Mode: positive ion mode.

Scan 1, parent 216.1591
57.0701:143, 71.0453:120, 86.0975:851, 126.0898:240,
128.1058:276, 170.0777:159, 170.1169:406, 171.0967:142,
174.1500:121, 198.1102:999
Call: Tentative composition C11H22NO3+. This scan alone may not settle the call. It comes off at 1086 s.

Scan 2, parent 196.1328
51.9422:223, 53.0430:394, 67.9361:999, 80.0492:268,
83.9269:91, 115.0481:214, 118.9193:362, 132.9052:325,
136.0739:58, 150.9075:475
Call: Tentative composition C11H18NO2+. Some main peaks are unassigned, so the spectrum may be mixed. It comes off at 1092 s.

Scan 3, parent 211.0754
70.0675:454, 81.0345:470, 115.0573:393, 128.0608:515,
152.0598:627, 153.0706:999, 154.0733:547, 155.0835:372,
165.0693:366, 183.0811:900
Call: The ion is C14H11O2+. This ion alone may not settle the call. It comes off at 1183 s.

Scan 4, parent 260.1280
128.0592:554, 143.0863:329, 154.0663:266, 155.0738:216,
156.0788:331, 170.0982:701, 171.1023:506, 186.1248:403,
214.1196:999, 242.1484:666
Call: C15H18NO3+; most likely C15H17NO3 as [M+H]+. No structure assigned. It comes off at 1110 s.

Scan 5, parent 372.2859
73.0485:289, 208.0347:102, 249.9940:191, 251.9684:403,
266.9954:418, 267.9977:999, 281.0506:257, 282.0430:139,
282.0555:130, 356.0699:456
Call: Tentative composition C19H38N3O4+. Some main peaks are unassigned, so the spectrum may be mixed. It comes off at 1086 s.

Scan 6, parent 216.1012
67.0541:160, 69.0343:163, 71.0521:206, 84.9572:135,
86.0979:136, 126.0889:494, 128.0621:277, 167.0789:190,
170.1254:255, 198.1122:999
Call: Tentative composition C13H14NO2+. This scan alone may not settle the call. It comes off at 1153 s.

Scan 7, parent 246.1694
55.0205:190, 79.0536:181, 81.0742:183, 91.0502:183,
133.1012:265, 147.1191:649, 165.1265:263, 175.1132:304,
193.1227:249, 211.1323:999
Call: The ion is C12H24NO4+. This ion alone may not settle the call. It comes off at 1065 s.

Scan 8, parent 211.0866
70.0674:121, 115.0547:392 C9H7+ (loss of C4H4N2O), 140.0487:365 C10H6N+ (loss of C3H5NO), 141.0541:83,
167.0614:180 C11H7N2+ (loss of C2H4O), 168.0655:319, 169.0753:999 C11H9N2+ (loss of C2H2O), 192.0832:97,
193.0762:650 C13H9N2+ (loss of H2O), 211.0862:979 C13H11N2O+ precursor
Call: C13H11N2O+; most likely C13H10N2O as [M+H]+. No structure assigned. This scan alone may not settle the call. Estimated probability 0.83. It comes off at 1212 s.

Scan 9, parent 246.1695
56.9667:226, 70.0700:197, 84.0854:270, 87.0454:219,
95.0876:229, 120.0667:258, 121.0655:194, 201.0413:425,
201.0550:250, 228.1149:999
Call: Tentative composition C12H24NO4+. It comes off at 1092 s.

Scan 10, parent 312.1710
128.0510:191, 130.0649:228 C9H8N+, 143.0722:348 C10H9N+•, 144.0818:999 C10H10N+,
154.0646:533 C11H8N+, 171.0909:436, 182.0606:511 C12H8NO+, 224.9101:233,
267.1535:473, 312.1721:430 C18H22N3O2+ precursor
Call: Tentative composition C18H22N3O2+. Estimated probability 0.85. It comes off at 1187 s.

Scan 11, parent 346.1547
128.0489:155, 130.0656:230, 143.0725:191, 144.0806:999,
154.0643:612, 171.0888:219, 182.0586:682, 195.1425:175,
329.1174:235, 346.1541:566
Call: C21H20N3O2+; most likely C21H19N3O2 as [M+H]+. No structure assigned. It comes off at 1169 s.

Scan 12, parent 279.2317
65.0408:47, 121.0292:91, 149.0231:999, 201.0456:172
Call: The ion is C18H31O2+. This scan alone may not settle the call. Some main peaks are unassigned, so the spectrum may be mixed. It comes off at 1189 s.

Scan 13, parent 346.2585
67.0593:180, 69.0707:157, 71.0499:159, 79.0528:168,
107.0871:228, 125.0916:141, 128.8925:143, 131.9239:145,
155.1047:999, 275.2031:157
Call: The ion is C18H36NO5+. Some main peaks are unassigned, so the spectrum may be mixed. It comes off at 1137 s.

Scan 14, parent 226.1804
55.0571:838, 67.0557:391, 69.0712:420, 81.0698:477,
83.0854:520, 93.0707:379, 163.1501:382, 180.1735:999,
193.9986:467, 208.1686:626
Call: The ion is C13H24NO2+. This scan alone may not settle the call. It comes off at 1173 s.

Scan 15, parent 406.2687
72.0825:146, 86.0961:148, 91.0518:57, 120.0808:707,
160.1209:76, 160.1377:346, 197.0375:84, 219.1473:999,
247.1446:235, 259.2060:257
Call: Low-mass fragments fit 120.0808 C8H10N+, 86.0961 C5H12N+. Commonly read as 120.0808 (phenylalanine immonium), though other structures fit. It comes off at 1150 s.

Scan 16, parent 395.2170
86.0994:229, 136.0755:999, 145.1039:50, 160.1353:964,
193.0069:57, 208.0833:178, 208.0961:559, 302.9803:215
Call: Tentative composition C20H31N2O6+. It comes off at 1078 s.

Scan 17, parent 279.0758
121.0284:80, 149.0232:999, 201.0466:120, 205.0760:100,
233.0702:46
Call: Formula candidates: C12H17NaO4P+, score 0.18. It comes off at 1132 s.

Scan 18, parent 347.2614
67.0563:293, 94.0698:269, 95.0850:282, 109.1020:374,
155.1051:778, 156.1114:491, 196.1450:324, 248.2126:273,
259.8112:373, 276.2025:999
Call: Tentative composition C18H36NO5+. What was isolated is the M+1 isotope of that ion. It comes off at 1146 s.

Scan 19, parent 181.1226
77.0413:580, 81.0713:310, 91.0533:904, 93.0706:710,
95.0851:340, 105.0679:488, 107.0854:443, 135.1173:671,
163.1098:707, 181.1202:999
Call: Losses from the precursor: CH2O2 to 135.1173. Low-mass fragments fit 135.1173 C10H15+, 107.0854 C8H11+, 95.0851 C7H11+, 93.0706 C7H9+. It comes off at 1190 s.

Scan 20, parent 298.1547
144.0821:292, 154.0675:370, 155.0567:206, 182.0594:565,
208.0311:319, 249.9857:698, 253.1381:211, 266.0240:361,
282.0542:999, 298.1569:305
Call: The ion is C17H20N3O2+. This scan alone may not settle the call. Some main peaks are unassigned, so the spectrum may be mixed. It comes off at 1076 s.

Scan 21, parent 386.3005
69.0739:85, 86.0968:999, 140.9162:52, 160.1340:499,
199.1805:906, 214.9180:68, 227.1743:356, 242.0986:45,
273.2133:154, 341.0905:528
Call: Low-mass fragments fit 160.1340 C8H18NO2+, 86.0968 C5H12N+. Commonly read as 86.0968 (leucine or isoleucine immonium), though other structures fit. It comes off at 1135 s.

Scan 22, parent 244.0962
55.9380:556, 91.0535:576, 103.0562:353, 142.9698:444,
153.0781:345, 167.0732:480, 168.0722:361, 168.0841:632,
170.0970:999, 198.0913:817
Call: C14H14NO3+; most likely C14H13NO3 as [M+H]+. No structure assigned. It comes off at 1154 s.

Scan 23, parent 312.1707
128.0491:224 C9H6N+, 130.0636:349, 143.0736:405 C10H9N+•, 144.0811:994 C10H10N+,
154.0652:959 C11H8N+, 171.0906:338, 182.0589:999, 199.0859:208 C12H11N2O+,
267.1485:248 C17H19N2O+ (loss of CH3NO), 312.1700:652 C18H22N3O2+ precursor
Call: The ion is C18H22N3O2+. Estimated probability 1.00. It comes off at 1213 s.

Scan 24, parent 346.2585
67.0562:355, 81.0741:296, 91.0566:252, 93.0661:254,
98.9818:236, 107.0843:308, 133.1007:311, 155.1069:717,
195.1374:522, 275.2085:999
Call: The ion is C18H36NO5+. Some main peaks are unassigned, so the spectrum may be mixed. It comes off at 1162 s.

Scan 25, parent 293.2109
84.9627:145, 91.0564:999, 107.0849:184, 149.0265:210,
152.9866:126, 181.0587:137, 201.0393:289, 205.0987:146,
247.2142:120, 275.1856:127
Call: Tentative composition C18H29O3+. It comes off at 1145 s.

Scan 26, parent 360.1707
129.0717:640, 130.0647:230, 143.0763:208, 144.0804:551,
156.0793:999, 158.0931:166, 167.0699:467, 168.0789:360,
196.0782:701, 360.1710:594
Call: Low-mass fragments fit 144.0804 C10H10N+, 130.0647 C9H8N+. Commonly read as 130.0647 (indole methylene), though other structures fit. It comes off at 1213 s.

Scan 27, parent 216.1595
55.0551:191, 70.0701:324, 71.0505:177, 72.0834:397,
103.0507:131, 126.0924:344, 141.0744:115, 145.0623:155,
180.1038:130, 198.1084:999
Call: Tentative composition C11H22NO3+. Some main peaks are unassigned, so the spectrum may be mixed. It comes off at 1055 s.

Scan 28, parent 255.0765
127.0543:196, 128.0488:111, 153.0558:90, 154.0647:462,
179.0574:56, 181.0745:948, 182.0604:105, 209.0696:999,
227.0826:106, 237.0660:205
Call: C14H11N2O3+; most likely C14H10N2O3 as [M+H]+. No structure assigned. It comes off at 1131 s.

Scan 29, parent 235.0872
134.8932:73, 148.9110:88, 152.0556:78, 178.0659:81 C13H8N+ (loss of C2H3NO),
179.1012:96, 180.0809:106 C13H10N+ (loss of C2HNO), 205.0762:541 C14H9N2+ (loss of CH2O), 206.0847:758 C14H10N2+•,
207.0932:187, 235.0864:999 C15H11N2O+ precursor
Call: Tentative composition C15H11N2O+. The call may need more than this one scan. Estimated probability 0.71. It comes off at 1188 s.

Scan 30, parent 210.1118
69.0696:253 C5H9+, 80.0496:999 C5H6N+, 92.9013:245, 94.0677:468,
108.0452:844 C6H6NO+, 122.0547:252, 136.1105:859, 146.0968:675 C10H12N+ (loss of CH2O2 + H2O),
164.1082:488 C10H14NO+ (loss of CH2O2), 168.9561:396
Call: The ion is C11H16NO3+. This scan alone may not settle the call. Estimated probability 0.91. It comes off at 1166 s.

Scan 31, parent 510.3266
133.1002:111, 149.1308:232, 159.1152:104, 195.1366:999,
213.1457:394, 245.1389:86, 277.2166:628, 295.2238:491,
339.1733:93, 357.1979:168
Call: Tentative composition C24H48NO10+. This scan alone may not settle the call. It comes off at 1102 s.

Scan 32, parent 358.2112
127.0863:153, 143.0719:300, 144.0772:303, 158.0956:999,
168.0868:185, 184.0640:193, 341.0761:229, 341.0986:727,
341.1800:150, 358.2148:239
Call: C20H28N3O3+; most likely C20H27N3O3 as [M+H]+. No structure assigned. It comes off at 1074 s.

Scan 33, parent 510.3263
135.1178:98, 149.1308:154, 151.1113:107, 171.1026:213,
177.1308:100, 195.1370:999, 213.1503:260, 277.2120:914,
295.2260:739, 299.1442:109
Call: The ion is C24H48NO10+. This scan alone may not settle the call. Some main peaks are unassigned, so the spectrum may be mixed. It comes off at 1073 s.

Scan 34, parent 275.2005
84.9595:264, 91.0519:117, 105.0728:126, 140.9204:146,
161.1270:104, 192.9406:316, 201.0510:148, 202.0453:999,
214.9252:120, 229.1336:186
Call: The ion is C18H27O2+. This scan alone may not settle the call. Some main peaks are unassigned, so the spectrum may be mixed. It comes off at 1161 s.

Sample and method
Source given for the study: vinegar
MS platform: Agilent 5977B,  TripleTOF5600
Run details: material: commercial vinegar
Title: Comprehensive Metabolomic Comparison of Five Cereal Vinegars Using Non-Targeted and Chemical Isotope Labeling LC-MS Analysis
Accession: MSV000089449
